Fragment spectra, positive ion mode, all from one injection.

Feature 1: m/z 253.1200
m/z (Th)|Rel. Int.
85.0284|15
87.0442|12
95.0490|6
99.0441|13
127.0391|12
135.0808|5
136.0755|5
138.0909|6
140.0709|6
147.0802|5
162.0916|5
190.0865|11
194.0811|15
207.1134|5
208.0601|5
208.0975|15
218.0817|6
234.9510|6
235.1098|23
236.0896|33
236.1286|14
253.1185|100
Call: By mass alone: 140.0709 C7H10NO2+, 135.0808 C9H11O+, 87.0442 C4H7O2+, 85.0284 C4H5O2+. Formula: undetermined. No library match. It comes off at 1.3 min.

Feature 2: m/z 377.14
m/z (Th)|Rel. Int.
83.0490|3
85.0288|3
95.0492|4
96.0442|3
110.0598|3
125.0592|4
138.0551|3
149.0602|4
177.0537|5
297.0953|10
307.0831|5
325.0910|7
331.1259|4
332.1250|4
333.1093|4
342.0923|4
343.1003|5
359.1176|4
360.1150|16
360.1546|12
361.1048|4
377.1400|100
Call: By mass alone: 85.0288 C4H5O2+. Formula: undetermined. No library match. It comes off at 1.4 min.

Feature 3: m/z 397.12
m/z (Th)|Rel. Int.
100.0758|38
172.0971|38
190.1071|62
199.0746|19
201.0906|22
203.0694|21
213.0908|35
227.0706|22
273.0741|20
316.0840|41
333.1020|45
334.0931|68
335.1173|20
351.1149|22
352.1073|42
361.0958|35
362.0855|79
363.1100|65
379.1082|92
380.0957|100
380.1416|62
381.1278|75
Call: Formula: undetermined. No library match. It comes off at 1.3 min.

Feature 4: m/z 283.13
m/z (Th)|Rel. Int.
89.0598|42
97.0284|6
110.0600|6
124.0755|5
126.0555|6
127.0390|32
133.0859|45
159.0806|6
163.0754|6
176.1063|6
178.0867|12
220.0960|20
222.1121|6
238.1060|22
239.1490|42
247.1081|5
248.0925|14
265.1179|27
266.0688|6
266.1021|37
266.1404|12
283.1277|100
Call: By mass alone: 126.0555 C6H8NO2+, 89.0598 C4H9O2+. Formula: undetermined. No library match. It comes off at 1.4 min.

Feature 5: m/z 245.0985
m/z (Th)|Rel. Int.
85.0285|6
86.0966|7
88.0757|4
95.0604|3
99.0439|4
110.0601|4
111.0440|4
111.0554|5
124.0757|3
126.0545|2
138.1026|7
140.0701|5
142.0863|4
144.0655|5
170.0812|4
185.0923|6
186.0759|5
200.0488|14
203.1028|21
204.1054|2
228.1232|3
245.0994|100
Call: Formula: undetermined. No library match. It comes off at 1.4 min.

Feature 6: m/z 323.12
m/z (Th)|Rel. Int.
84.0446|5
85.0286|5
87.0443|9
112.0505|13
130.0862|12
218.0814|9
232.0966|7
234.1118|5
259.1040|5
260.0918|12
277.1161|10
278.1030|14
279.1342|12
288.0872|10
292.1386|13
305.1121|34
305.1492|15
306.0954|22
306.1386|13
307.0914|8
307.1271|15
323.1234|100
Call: By mass alone: 87.0443 C4H7O2+, 85.0286 C4H5O2+, 84.0446 C4H6NO+. Formula: undetermined. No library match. It comes off at 1.3 min.

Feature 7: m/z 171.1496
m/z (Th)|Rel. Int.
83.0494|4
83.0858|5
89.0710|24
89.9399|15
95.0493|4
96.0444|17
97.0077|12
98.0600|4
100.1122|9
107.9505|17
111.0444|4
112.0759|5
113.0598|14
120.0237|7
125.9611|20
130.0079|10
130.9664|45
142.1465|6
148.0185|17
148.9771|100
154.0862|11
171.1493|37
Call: By mass alone: 100.1122 C6H14N+, 89.0710 C3H9N2O+, 83.0858 C6H11+. Formula: undetermined. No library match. It comes off at 1.3 min.

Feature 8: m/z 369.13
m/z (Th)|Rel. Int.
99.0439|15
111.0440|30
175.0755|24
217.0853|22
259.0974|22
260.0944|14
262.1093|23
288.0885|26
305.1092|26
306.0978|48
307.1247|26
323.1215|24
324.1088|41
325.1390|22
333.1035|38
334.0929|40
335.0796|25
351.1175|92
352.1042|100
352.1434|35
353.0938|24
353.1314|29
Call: Formula: undetermined. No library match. It comes off at 1.3 min.

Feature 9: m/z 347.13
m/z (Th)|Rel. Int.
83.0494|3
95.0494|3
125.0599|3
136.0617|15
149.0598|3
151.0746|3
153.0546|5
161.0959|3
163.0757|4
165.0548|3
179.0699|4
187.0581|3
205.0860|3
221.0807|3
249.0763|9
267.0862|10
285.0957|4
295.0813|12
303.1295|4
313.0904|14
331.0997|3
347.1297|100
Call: By mass alone: 95.0494 C6H7O+. Formula: undetermined. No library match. It comes off at 1.3 min.

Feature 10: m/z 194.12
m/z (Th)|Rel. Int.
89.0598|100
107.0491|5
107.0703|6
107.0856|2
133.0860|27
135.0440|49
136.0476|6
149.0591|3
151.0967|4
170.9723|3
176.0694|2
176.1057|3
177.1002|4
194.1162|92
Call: By mass alone: 89.0598 C4H9O2+. Formula: undetermined. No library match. It comes off at 1.4 min.

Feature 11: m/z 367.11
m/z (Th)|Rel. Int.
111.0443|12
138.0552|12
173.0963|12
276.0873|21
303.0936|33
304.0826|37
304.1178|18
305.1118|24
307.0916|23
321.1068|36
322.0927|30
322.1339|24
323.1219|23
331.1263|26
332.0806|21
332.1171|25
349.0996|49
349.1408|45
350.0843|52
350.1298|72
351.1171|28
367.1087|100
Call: Likely metal adduct ion. It comes off at 1.3 min.

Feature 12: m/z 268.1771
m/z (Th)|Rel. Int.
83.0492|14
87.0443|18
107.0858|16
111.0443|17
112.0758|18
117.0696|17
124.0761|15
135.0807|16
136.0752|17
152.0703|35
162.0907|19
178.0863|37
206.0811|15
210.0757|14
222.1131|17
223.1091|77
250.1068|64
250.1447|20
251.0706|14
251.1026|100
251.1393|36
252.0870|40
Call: By mass alone: 117.0696 C9H9+, 107.0858 C8H11+. Formula: undetermined. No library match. It comes off at 1.2 min.

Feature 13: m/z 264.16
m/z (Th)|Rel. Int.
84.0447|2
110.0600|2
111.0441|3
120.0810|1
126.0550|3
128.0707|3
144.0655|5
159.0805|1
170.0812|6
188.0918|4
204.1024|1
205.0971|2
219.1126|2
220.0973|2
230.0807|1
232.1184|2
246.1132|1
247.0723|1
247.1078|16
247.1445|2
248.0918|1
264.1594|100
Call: By mass alone: 144.0655 C6H10NO3+, 120.0810 C8H10N+, 84.0447 C4H6NO+. Formula: undetermined. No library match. It comes off at 1.3 min.

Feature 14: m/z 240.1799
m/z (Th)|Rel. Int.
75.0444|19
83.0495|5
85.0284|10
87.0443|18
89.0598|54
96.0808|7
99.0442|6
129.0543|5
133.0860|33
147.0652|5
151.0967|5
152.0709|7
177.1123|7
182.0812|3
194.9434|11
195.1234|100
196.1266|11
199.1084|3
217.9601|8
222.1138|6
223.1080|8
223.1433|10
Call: By mass alone: 96.0808 C6H10N+. Formula: undetermined. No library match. It comes off at 1.3 min.

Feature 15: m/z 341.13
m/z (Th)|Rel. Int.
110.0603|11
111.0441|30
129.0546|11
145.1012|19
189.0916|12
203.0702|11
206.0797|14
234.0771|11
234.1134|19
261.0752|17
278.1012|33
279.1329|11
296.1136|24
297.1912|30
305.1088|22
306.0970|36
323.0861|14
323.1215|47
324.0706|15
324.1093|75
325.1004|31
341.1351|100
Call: By mass alone: 145.1012 C11H13+. Formula: undetermined. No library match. It comes off at 1.3 min.

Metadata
Source given for the study: environmental samples
Acquired on: Q Exactive
Preparation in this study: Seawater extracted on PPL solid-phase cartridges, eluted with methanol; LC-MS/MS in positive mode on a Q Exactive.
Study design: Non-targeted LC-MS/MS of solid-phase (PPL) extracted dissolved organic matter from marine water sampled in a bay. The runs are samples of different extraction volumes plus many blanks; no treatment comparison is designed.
Extract: PPL solid-phase extraction
Material: seawater dissolved organic matter
Method: positive mode
Dataset: Marine DOM Hawaii K-Bay Survey
